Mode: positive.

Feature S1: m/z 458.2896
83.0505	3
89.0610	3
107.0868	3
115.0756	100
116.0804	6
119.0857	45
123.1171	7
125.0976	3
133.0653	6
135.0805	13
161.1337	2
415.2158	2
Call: Best ion formula, uncertain: C27H40NO5+. This spectrum alone may not be enough to confirm it. (p = 0.62). RT = 5.2 min

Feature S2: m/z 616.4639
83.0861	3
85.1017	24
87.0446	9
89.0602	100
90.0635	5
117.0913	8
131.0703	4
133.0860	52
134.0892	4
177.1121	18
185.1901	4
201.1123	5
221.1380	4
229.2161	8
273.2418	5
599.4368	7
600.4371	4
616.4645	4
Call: [M+NH4]+ of C30H62O11; a weak lead is CCCCCCCCCCOCCOCCOCCOCCOCCOCCOCCOCCOCCOCCO or something close to it. Class: Organooxygen compounds. (p = 0.52). RT = 5.2 min.
Ranked candidates for C30H62O11 [M+NH4]+: CCCCCCCCCCOCCOCCOCCOCCOCCOCCOCCOCCOCCOCCO, p=0.41 | not listed, p=0.59

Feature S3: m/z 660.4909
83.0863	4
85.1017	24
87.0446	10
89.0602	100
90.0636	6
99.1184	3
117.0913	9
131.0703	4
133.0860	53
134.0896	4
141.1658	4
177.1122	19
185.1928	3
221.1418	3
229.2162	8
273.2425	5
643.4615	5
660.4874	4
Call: [M+NH4]+ of C32H66O12; a weak lead is CCCCCCCCCCOCCOCCOCCOCCOCCOCCOCCOCCOCCOCCOCCO or something close to it. (p = 0.58). RT = 5.2 min.
Ranked candidates for C32H66O12 [M+NH4]+: CCCCCCCCCCOCCOCCOCCOCCOCCOCCOCCOCCOCCOCCOCCO, p=0.58 | not listed, p=0.42

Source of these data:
Source: Homo sapiens
MS platform: Q Exactive
Preparation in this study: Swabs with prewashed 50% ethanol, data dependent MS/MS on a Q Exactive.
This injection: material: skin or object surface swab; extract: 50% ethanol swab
Title: MS Group 4 Person 4.1 through 4.4
